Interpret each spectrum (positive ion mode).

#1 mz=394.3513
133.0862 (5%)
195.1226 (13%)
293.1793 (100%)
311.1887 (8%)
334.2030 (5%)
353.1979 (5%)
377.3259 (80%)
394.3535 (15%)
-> Best ion formula, uncertain: C21H48NO5+. Observed at 1.7 min.

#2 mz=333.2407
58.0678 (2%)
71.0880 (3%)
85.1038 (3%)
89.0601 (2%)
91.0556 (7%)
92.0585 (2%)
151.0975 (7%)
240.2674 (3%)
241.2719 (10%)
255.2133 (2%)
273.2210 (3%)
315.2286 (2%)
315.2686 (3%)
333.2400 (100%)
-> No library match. Formula: undetermined. Losses from the precursor: C2H4O2 to 273.2210. Low-mass fragments fit 89.0601 C4H9O2+. Observed at 1.8 min.

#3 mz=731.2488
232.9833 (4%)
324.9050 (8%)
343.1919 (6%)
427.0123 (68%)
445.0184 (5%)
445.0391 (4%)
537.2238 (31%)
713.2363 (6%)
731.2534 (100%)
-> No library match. Candidate ion formulas, none certain: C27H49NaO19P+ (score 0.25, explains 91%). Observed at 1.8 min.

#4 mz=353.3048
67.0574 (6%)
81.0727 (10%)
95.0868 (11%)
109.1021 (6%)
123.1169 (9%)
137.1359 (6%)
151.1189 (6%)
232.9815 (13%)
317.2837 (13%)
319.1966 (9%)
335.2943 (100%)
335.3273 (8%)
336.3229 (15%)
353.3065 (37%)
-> C22H41O3+; most likely C22H40O3 as [M+H]+. No structure assigned. Confidence 0.78. Observed at 1.9 min.
Annotated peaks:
- 353.3065 precursor
- 335.2943 C22H39O2+
- 317.2837 C22H37O+
- 123.1169 C9H15+
- 109.1021 C8H13+

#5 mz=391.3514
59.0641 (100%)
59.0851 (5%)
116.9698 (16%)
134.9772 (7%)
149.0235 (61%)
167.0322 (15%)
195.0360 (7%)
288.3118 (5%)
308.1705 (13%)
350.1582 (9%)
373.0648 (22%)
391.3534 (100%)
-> Composition C21H47N2O4+; not identified further. Another ion of the same compound would help confirm this. Observed at 1.9 min.

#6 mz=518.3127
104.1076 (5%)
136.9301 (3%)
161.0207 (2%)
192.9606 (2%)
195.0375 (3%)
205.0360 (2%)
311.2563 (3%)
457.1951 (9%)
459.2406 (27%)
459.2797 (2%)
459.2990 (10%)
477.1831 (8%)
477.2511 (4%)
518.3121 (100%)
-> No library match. Formula: undetermined. Losses from the precursor: C3H9N to 459.2406. Low-mass fragments fit 104.1076 C5H14NO+. Observed at 2.0 min.

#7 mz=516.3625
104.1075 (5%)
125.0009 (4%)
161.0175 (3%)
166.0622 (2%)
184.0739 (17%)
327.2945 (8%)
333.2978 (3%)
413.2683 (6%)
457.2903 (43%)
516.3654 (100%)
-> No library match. Formula: undetermined. Losses from the precursor: C3H9N to 457.2903. Low-mass fragments fit 104.1075 C5H14NO+. Observed at 2.0 min.

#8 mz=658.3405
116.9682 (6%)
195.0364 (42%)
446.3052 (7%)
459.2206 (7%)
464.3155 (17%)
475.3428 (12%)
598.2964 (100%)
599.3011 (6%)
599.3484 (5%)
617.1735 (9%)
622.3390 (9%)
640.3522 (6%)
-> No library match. Candidate ion formulas, none certain: C36H52NO8S+ (score 0.08, explains 68%). Observed at 2.2 min.

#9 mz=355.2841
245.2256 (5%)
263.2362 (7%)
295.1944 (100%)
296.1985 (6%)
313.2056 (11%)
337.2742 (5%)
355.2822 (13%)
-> Composition C21H39O4+; not identified further. A better scan would help confirm this. Some main peaks are unassigned, so the spectrum may be mixed. Observed at 2.2 min.

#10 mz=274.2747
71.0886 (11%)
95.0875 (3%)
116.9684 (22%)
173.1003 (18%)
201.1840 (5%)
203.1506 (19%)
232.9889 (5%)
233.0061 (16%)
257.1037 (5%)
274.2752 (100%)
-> Best ion formula, uncertain: C16H36NO2+. A better scan would help confirm this. Observed at 2.3 min.

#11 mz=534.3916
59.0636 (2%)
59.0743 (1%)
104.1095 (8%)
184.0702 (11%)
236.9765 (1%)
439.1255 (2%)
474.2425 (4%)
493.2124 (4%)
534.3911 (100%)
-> Best ion formula, uncertain: C28H57NO6P+. Observed at 2.3 min.

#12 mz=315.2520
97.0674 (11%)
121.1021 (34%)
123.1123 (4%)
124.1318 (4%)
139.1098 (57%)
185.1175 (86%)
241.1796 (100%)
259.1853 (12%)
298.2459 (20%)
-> [M+H]+ of C18H34O4; best candidate, uncertain: Dibutyl sebacate, CCCCOC(=O)CCCCCCCCC(=O)OCCCC. Likely class: Fatty Acyls. Confidence 0.63. Observed at 2.4 min.
Annotated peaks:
- 241.1796 C14H25O3+
- 185.1175 C10H17O3+
- 121.1021 C9H13+
Ranked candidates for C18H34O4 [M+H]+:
- 0.63 Dibutyl sebacate, CCCCOC(=O)CCCCCCCCC(=O)OCCCC
- 0.37 something else

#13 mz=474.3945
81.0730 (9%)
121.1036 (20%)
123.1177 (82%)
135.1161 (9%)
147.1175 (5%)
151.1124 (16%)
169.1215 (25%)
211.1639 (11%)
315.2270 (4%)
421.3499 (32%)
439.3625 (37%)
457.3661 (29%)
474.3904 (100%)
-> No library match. Candidate ion formulas, none certain: C27H56NO3S+ (score 0.08, explains 63%). Low-mass fragments fit 151.1124 C10H15O+, 147.1175 C11H15+, 135.1161 C10H15+, 123.1177 C9H15+. Observed at 2.6 min.

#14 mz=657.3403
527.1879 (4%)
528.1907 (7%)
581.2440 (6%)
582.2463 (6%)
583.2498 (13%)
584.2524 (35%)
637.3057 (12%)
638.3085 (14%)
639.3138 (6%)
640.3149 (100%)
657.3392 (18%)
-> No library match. Candidate ion formulas, none certain: C36H48F3N4O2S+ (score 0.08, explains 66%); C38H46FN4O5+ (score 0.08, explains 64%). Losses from the precursor: NH3 to 640.3149. Observed at 2.7 min.

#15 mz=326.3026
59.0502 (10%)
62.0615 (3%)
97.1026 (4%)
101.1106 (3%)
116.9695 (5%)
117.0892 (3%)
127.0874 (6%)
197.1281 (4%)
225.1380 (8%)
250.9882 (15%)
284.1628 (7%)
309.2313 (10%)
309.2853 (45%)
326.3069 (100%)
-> Best ion formula, uncertain: C20H40NO2+. A better scan would help confirm this. Observed at 3.0 min.

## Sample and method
Organism listed for the study: Homo sapiens/Rattus norvegicus
Study design: Plasma from obese breast cancer survivors in a clinical weight loss study (low carbohydrate or low fat diet) was profiled by LC-MS, alongside rat plasma and mammary fat pad tissue from a parallel weight loss model.
Run details: method: QTOF positive mode
Title: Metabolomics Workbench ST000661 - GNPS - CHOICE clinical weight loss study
